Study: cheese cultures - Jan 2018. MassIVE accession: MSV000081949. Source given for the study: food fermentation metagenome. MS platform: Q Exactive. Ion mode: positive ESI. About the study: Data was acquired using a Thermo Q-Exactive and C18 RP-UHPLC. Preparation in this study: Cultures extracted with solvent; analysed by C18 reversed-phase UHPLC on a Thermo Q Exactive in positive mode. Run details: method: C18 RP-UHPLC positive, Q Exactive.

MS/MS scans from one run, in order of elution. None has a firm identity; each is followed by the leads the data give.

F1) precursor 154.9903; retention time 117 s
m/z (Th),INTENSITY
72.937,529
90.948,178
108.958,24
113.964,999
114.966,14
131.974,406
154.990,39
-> Likely inorganic or metal-containing ion. Estimated probability 0.80.

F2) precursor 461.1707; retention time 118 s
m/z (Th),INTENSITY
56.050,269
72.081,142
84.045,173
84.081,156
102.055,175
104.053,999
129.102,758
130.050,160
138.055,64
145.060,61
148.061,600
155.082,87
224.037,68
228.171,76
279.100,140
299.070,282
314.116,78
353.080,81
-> Fragments with one fitting formula: 155.082 C7H11N2O2+, 145.060 C5H9N2O3+, 138.055 C7H8NO2+, 130.050 C5H8NO3+, 129.102 C6H13N2O+, 102.055 C4H8NO2+, 84.081 C5H10N+, 84.045 C4H6NO+, 72.081 C4H10N+, 56.050 C3H6N+. Formula: undetermined. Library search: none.

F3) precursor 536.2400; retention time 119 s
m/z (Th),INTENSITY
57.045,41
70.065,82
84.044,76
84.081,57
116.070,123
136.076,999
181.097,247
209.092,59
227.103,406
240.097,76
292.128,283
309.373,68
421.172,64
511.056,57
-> Fragments with one fitting formula: 136.076 C8H10NO+, 116.070 C5H10NO2+, 84.081 C5H10N+, 84.044 C4H6NO+, 70.065 C4H8N+. Formula: undetermined. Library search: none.

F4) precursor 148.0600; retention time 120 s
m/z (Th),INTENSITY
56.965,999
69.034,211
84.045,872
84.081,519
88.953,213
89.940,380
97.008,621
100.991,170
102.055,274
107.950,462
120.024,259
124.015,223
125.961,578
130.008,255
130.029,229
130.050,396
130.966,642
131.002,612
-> Ion formula C5H10NO4+; adduct and structure open. Some main peaks are unassigned, so the spectrum may be mixed.

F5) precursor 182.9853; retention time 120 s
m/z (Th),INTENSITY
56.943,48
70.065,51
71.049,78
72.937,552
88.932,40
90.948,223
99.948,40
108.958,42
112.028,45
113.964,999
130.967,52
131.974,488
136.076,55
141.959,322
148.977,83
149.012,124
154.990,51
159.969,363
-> Likely inorganic or metal-containing ion. Estimated probability 0.80.

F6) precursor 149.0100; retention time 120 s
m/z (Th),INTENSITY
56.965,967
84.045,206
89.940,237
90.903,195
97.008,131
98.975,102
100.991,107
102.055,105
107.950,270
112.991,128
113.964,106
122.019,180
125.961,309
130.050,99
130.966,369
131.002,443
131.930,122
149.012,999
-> Fragments with one fitting formula: 84.045 C4H6NO+. Formula: undetermined. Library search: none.

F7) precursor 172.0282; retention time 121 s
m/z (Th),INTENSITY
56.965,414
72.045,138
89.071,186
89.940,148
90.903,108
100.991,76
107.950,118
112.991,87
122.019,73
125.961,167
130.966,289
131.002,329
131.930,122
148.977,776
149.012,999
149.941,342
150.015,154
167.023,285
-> Reads as calcium adduct ion (CaC6H9N2Na+). Estimated probability 0.75.

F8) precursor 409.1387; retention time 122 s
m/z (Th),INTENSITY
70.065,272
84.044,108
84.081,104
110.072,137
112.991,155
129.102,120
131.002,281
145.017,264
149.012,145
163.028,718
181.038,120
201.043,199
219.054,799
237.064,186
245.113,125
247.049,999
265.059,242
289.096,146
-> Fragments with one fitting formula: 84.081 C5H10N+, 84.044 C4H6NO+, 70.065 C4H8N+. Formula candidates: C14H25N4O8S+, score 0.33. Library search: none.

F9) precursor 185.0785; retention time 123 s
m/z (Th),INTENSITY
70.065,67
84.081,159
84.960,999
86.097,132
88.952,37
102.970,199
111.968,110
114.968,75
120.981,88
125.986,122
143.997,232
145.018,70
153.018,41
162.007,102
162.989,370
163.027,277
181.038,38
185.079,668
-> Formula: undetermined. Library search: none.

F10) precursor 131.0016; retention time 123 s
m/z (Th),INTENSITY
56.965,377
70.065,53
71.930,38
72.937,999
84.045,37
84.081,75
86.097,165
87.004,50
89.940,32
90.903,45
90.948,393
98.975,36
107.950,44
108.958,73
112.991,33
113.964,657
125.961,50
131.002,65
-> Likely inorganic or metal-containing ion. Estimated probability 0.80.

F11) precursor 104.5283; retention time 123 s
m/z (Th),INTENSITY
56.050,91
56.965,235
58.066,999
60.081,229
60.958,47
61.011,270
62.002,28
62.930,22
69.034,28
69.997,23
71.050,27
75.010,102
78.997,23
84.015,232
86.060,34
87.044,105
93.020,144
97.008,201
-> Formula: undetermined. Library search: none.

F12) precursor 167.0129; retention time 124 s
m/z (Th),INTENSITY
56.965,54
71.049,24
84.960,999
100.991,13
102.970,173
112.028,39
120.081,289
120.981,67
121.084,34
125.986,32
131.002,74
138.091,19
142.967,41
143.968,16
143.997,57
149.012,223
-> Reads as calcium adduct ion (CaC5H7N2O2+). Estimated probability 0.86.

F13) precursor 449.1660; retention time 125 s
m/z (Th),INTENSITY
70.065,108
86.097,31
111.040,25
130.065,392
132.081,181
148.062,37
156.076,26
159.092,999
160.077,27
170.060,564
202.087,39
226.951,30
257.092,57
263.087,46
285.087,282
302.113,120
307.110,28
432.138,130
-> [M+H]+ of C20H24N4O8; a weak lead is NC(Cc1c[nH]c2ccccc12)C(=O)NC(CC(=O)O)C(=O)NC(CCC(=O)O)C(=O)O or something close to it. Class: Polypeptides. Estimated probability 0.53.
Structure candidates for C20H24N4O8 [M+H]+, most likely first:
  NC(Cc1c[nH]c2ccccc12)C(=O)NC(CC(=O)O)C(=O)NC(CCC(=O)O)C(=O)O: 0.53
  NC(Cc1c[nH]c2ccccc12)C(=O)NC(CC(=O)NC(CCC(=O)O)C(=O)O)C(=O)O (in silico): 0.03
  not listed: 0.44
Peak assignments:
  m/z 70.065 C4H8N+
  m/z 130.065 C9H8N+
  m/z 132.081 C9H10N+
  m/z 159.092 C10H11N2+
  m/z 170.060 C11H8NO+
  m/z 257.092 C14H13N2O3+
  m/z 263.087 C9H15N2O7+
  m/z 285.087 C15H13N2O4+
  m/z 302.113 C15H16N3O4+
  m/z 432.138 C20H22N3O8+

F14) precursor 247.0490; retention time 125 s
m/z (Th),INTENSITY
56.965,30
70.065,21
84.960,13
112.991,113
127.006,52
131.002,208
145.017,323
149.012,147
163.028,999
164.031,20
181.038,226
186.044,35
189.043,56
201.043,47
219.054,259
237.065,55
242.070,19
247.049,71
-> Likely metal adduct ion. Estimated probability 0.93.

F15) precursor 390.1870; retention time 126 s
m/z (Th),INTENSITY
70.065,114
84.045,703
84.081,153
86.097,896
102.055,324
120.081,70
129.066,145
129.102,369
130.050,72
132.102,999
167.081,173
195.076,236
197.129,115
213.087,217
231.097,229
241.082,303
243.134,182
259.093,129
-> [M+H]+ of C16H27N3O8; a weak lead is Glu-Glu-Leu, CC(C)CC(NC(=O)C(CCC(=O)O)NC(=O)C(N)CCC(=O)O)C(=O)O or something close to it. Class: Polypeptides. Estimated probability 0.52.
Structure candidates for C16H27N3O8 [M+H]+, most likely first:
  Glu-Glu-Leu, CC(C)CC(NC(=O)C(CCC(=O)O)NC(=O)C(N)CCC(=O)O)C(=O)O: 0.30
  Glu-Glu-Ile, CCC(C)C(NC(=O)C(CCC(=O)O)NC(=O)C(N)CCC(=O)O)C(=O)O: 0.05
  not listed: 0.65
Peak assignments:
  m/z 70.065 C4H8N+
  m/z 84.045 C4H6NO+
  m/z 84.081 C5H10N+
  m/z 86.097 C5H12N+
  m/z 102.055 C4H8NO2+
  m/z 120.081 C8H10N+
  m/z 129.066 C5H9N2O2+
  m/z 129.102 C6H13N2O+
  m/z 130.050 C5H8NO3+
  m/z 132.102 C6H14NO2+
  m/z 167.081 C8H11N2O2+
  m/z 195.076 C9H11N2O3+
  m/z 197.129 C10H17N2O2+
  m/z 213.087 C9H13N2O4+
  m/z 231.097 C9H15N2O5+
  m/z 241.082 C10H13N2O5+
  m/z 243.134 C11H19N2O4+
  m/z 259.093 C10H15N2O6+

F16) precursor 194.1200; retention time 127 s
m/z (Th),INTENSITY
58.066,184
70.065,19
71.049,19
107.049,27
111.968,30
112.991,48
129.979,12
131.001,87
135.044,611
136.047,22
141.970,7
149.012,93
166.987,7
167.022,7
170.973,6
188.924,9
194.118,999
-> Ion C11H16NO2+, likely [M+H]+ of C11H15NO2; structure open. Estimated probability 0.84.
Structure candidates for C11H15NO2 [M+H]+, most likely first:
  Butyl 4-aminobenzoate, CCCCOC(=O)c1ccc(N)cc1: 0.25
  pentyl pyridine-4-carboxylate, CCCCCOC(=O)c1ccncc1: 0.04
  not listed: 0.71
Peak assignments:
  m/z 58.066 C3H8N+
  m/z 107.049 C7H7O+
  m/z 135.044 C8H7O2+
  m/z 194.118 precursor

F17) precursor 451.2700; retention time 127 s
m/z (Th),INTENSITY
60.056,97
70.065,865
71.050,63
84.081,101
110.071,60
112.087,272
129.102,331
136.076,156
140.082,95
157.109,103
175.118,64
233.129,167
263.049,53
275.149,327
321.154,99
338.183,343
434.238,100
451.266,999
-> Fragments with one fitting formula: 157.109 C6H13N4O+, 140.082 C6H10N3O+, 136.076 C8H10NO+, 129.102 C6H13N2O+, 112.087 C5H10N3+, 110.071 C5H8N3+, 84.081 C5H10N+, 71.050 C4H7O+, 70.065 C4H8N+. Formula: undetermined. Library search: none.

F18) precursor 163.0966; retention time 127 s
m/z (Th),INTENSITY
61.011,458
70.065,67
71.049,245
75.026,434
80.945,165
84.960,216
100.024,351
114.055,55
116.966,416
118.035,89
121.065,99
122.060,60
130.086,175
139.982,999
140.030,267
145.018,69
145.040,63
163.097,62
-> Tentative composition C7H15O4+. Another ion of the same compound would help confirm this.

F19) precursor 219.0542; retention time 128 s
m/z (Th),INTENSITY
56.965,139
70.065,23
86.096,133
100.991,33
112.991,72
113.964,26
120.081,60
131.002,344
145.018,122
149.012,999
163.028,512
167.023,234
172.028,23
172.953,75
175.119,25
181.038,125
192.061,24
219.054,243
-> Reads as calcium adduct ion (CaC7H15O5+). Estimated probability 0.93.

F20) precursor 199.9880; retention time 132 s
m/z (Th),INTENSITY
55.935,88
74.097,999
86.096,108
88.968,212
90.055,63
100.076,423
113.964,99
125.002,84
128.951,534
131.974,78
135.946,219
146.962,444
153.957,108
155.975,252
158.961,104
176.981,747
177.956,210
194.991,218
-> Likely inorganic or metal-containing ion. Estimated probability 0.80.

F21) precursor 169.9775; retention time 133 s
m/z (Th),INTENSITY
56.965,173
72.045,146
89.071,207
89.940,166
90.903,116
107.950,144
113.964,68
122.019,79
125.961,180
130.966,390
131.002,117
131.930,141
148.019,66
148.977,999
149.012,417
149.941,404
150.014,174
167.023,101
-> Likely inorganic or metal-containing ion. Estimated probability 0.80.

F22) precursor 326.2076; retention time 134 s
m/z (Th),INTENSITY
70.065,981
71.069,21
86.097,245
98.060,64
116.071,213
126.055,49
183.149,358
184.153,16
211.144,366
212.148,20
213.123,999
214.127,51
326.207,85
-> [M+H]+ of C16H27N3O4; a weak lead is Ile-Pro-Pro, CCC(C)C(N)C(=O)N1CCCC1C(=O)N1CCCC1C(=O)O or something close to it. Class: Polypeptides. Estimated probability 0.57.
Structure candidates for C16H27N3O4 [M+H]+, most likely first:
  Ile-Pro-Pro, CCC(C)C(N)C(=O)N1CCCC1C(=O)N1CCCC1C(=O)O: 0.57
  Leu-Pro-Pro, CC(C)CC(N)C(=O)N1CCCC1C(=O)N1CCCC1C(=O)O: 0.13
  not listed: 0.30
Peak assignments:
  m/z 70.065 C4H8N+
  m/z 86.097 C5H12N+
  m/z 98.060 C5H8NO+
  m/z 116.071 C5H10NO2+
  m/z 126.055 C6H8NO2+
  m/z 183.149 C10H19N2O+
  m/z 211.144 C11H19N2O2+
  m/z 213.123 C10H17N2O3+
  m/z 326.207 precursor

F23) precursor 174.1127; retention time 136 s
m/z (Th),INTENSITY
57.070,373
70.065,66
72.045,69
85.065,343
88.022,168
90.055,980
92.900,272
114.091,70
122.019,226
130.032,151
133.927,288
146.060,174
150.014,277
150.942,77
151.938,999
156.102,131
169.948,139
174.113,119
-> Ion C8H16NO3+, likely [M+H]+ of C8H15NO3; structure open.

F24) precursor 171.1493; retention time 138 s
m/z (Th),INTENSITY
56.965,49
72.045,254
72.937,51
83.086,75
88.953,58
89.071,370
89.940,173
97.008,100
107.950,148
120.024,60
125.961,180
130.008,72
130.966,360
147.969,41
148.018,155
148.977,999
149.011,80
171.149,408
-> Tentative composition C9H19N2O+. Some main peaks are unassigned, so the spectrum may be mixed.

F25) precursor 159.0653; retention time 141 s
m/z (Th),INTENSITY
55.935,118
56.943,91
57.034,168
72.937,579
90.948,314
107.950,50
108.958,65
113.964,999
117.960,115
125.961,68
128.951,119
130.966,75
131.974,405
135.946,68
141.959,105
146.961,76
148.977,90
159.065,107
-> Tentative composition C7H11O4+. The call may need more than this one scan. Some main peaks are unassigned, so the spectrum may be mixed.
